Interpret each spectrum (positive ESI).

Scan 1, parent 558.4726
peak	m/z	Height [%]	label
1	57.070	11	C4H9+
2	67.055	10	C5H7+
3	69.071	33	C5H9+
4	71.086	29	C5H11+
5	81.070	39	C6H9+
6	83.086	32	C6H11+
7	95.086	51	C7H11+
8	97.102	37	C7H13+
9	109.101	14	C8H13+
10	111.117	14	C8H15+
11	119.085	11	C9H11+
12	121.101	11	C9H13+
13	123.117	9	C9H15+
14	133.101	9	C10H13+
15	149.132	10	C11H17+
16	155.143	11	C10H19O+
17	217.018	12
18	245.226	24	C18H29+
19	263.236	23
20	281.246	38
21	299.258	100	C18H35O3+
22	401.791	8
Which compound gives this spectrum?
Ion C32H64NO6+, likely [M+NH4]+ of C32H60O6; structure open. Estimated probability 0.90. tR 385 s.

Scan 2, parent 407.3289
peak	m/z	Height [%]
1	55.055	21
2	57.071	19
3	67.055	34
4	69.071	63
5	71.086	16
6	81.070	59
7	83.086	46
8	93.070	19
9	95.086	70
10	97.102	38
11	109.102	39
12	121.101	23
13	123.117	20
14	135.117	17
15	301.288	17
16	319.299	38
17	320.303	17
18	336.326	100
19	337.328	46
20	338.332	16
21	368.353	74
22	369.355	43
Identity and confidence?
By mass alone: 135.117 C10H15+, 123.117 C9H15+, 121.101 C9H13+, 109.102 C8H13+, 97.102 C7H13+, 95.086 C7H11+, 93.070 C7H9+, 83.086 C6H11+, 81.070 C6H9+, 71.086 C5H11+, 67.055 C5H7+. No confident formula. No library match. tR 387 s.

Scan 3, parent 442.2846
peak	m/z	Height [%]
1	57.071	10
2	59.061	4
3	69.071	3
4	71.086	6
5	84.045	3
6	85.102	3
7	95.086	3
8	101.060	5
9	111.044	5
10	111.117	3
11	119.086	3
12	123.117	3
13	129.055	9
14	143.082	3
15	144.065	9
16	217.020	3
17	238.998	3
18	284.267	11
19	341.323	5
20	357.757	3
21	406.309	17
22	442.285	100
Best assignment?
Losses from the precursor: HCl to 406.309. By mass alone: 143.082 C6H11N2O2+, 129.055 C6H9O3+, 123.117 C9H15+, 119.086 C9H11+, 111.117 C8H15+, 111.044 C6H7O2+, 101.060 C5H9O2+, 95.086 C7H11+, 85.102 C6H13+, 84.045 C4H6NO+. Often a marker: 84.045 (glutamate or glutamine fragment); isomers are possible. No confident formula. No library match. tR 381 s.

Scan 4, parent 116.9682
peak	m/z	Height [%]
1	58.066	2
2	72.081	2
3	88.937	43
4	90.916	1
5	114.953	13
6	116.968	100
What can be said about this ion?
Reads as inorganic or metal-containing ion. Estimated probability 0.80. tR 385 s.

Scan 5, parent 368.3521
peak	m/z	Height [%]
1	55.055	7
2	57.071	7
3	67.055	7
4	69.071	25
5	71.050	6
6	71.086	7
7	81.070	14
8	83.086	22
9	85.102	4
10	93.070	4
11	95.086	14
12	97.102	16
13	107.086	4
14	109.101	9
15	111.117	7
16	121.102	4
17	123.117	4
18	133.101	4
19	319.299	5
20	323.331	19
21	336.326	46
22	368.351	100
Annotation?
By mass alone: 133.101 C10H13+, 123.117 C9H15+, 121.102 C9H13+, 111.117 C8H15+, 109.101 C8H13+, 107.086 C8H11+, 97.102 C7H13+, 95.086 C7H11+, 93.070 C7H9+, 85.102 C6H13+, 83.086 C6H11+, 81.070 C6H9+, 71.086 C5H11+, 71.050 C4H7O+, 69.071 C5H9+, 67.055 C5H7+. No confident formula. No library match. tR 380 s.

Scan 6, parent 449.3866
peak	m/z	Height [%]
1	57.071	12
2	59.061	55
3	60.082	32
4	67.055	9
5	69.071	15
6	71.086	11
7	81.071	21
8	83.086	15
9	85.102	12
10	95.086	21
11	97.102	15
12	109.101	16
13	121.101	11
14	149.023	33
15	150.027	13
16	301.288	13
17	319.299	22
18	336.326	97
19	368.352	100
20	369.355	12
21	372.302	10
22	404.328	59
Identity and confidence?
By mass alone: 149.023 C8H5O3+, 121.101 C9H13+, 109.101 C8H13+, 97.102 C7H13+, 95.086 C7H11+, 85.102 C6H13+, 83.086 C6H11+, 81.071 C6H9+, 71.086 C5H11+, 69.071 C5H9+, 67.055 C5H7+, 57.071 C4H9+. Often a marker: 149.023 (phthalate); isomers are possible. No confident formula. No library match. tR 377 s.

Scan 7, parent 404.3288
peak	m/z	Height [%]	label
1	55.055	13	C4H7+
2	57.071	10	C4H9+
3	67.055	20	C5H7+
4	69.071	39	C5H9+
5	81.070	38	C6H9+
6	83.086	40	C6H11+
7	95.086	39	C7H11+
8	97.102	29	C7H13+
9	107.086	9	C8H11+
10	109.101	27	C8H13+
11	111.117	11	C8H15+
12	121.101	12	C9H13+
13	123.117	14	C9H15+
14	133.101	9	C10H13+
15	135.117	10	C10H15+
16	147.117	8	C11H15+
17	301.289	14
18	319.299	39
19	336.325	100
20	337.329	12
21	368.352	84
22	369.354	11
Identity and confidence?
Best ion formula, uncertain: C23H47ClNO2+. Estimated probability 0.52. tR 382 s.

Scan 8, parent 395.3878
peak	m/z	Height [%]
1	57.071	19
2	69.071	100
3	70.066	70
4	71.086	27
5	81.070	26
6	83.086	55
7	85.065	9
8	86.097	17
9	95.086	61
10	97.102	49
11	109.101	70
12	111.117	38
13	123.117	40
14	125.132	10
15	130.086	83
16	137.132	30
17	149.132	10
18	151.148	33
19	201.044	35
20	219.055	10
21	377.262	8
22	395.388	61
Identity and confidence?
By mass alone: 151.148 C11H19+, 149.132 C11H17+, 137.132 C10H17+, 130.086 C6H12NO2+, 125.132 C9H17+, 123.117 C9H15+, 111.117 C8H15+, 109.101 C8H13+, 97.102 C7H13+, 95.086 C7H11+, 86.097 C5H12N+, 85.065 C5H9O+, 83.086 C6H11+, 81.070 C6H9+, 71.086 C5H11+, 70.066 C4H8N+, 69.071 C5H9+. Often a marker: 86.097 (leucine or isoleucine immonium), 70.066 (proline immonium); isomers are possible. No confident formula. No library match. tR 382 s.

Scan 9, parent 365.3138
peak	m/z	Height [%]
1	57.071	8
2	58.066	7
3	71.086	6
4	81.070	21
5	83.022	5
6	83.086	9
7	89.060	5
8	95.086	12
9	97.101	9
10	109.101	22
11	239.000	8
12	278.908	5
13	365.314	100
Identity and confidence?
By mass alone: 109.101 C8H13+, 97.101 C7H13+, 95.086 C7H11+, 89.060 C4H9O2+, 83.086 C6H11+, 81.070 C6H9+, 71.086 C5H11+. Often a marker: 89.060 (polyethylene glycol unit); isomers are possible. No confident formula. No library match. tR 379 s.

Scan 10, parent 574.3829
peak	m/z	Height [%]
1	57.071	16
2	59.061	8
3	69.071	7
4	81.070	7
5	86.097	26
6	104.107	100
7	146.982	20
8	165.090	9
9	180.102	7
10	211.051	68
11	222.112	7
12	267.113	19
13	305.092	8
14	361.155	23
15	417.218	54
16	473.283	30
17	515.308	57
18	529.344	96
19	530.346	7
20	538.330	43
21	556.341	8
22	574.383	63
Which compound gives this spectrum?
Probably LPC 20:0, C28H58NO7P, as [M+Na]+. tR 383 s.

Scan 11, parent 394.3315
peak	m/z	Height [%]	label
1	57.071	7	C4H9+
2	69.071	11	C5H9+
3	70.066	94	C4H8N+
4	71.086	8	C5H11+
5	81.071	6	C6H9+
6	83.022	2
7	83.086	3
8	95.086	5	C7H11+
9	97.102	5	C7H13+
10	109.102	7	C8H13+
11	123.117	3
12	130.086	100	C6H12NO2+
13	149.023	16
14	150.026	17
15	151.028	15
16	201.044	5
17	217.018	2
18	311.343	2
19	334.310	2
20	376.259	12
21	377.262	7
22	394.331	34	C24H44NO3+ (precursor)
Best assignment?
Ion C24H44NO3+, likely [M+H]+ of C24H43NO3; structure open. Likely class: Carboxylic acids and derivatives. Estimated probability 0.74. tR 380 s.

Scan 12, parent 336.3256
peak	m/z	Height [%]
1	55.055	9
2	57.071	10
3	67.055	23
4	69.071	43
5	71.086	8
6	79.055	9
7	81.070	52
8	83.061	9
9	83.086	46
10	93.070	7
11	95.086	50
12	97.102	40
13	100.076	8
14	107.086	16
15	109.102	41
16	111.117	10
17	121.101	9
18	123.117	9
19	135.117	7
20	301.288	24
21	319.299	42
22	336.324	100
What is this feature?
Losses from the precursor: NH3 to 319.299. Tentative formulas, best first: C22H42NO+ (score 0.91, explains 77%). Top candidate: [M+H]+ of C22H41NO. Assuming C22H42NO+: main product ions: 135.117 C10H15+, 123.117 C9H15+, 121.101 C9H13+, 111.117 C8H15+, 109.102 C8H13+, 107.086 C8H11+, 100.076 C5H10NO+, 97.102 C7H13+, 95.086 C7H11+, 93.070 C7H9+, 83.086 C6H11+, 81.070 C6H9+, 79.055 C6H7+, 71.086 C5H11+, 69.071 C5H9+, 67.055 C5H7+, 57.071 C4H9+, 55.055 C4H7+. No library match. tR 387 s.

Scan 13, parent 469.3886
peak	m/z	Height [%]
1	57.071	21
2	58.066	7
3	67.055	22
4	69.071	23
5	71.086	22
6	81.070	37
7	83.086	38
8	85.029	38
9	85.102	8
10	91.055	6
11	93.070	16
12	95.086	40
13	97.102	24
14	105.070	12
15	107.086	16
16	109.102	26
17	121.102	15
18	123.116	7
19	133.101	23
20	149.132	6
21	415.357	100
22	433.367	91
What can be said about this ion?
By mass alone: 133.101 C10H13+, 121.102 C9H13+, 109.102 C8H13+, 107.086 C8H11+, 105.070 C8H9+, 97.102 C7H13+, 95.086 C7H11+, 93.070 C7H9+, 91.055 C7H7+, 85.102 C6H13+, 85.029 C4H5O2+, 83.086 C6H11+, 81.070 C6H9+, 71.086 C5H11+, 69.071 C5H9+, 67.055 C5H7+, 57.071 C4H9+. No confident formula. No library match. tR 385 s.

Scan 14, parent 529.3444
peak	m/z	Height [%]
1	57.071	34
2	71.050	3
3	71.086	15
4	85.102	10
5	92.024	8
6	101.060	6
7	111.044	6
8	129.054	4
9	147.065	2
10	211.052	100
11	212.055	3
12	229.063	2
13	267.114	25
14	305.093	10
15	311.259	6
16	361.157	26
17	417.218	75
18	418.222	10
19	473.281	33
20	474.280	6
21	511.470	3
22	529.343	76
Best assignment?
By mass alone: 111.044 C6H7O2+, 101.060 C5H9O2+, 85.102 C6H13+, 71.086 C5H11+. No confident formula. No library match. tR 384 s.

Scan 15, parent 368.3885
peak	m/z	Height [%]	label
1	55.055	6	C4H7+
2	57.071	13	C4H9+
3	67.055	10	C5H7+
4	69.071	23	C5H9+
5	71.050	19	C4H7O+
6	71.086	14	C5H11+
7	79.055	3
8	81.070	21	C6H9+
9	83.086	22	C6H11+
10	85.102	7	C6H13+
11	93.070	3
12	95.086	24	C7H11+
13	97.102	15	C7H13+
14	102.055	5
15	109.102	9	C8H13+
16	111.117	6	C8H15+
17	123.117	6	C9H15+
18	319.298	3
19	323.330	83
20	324.334	10
21	336.325	24
22	368.388	100	C24H50NO+ (precursor)
What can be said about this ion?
The ion is C24H50NO+. Estimated probability 0.92. tR 377 s.

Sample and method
Organism or sample type: Homo sapiens
Acquired on: Q-Exactive MS
Study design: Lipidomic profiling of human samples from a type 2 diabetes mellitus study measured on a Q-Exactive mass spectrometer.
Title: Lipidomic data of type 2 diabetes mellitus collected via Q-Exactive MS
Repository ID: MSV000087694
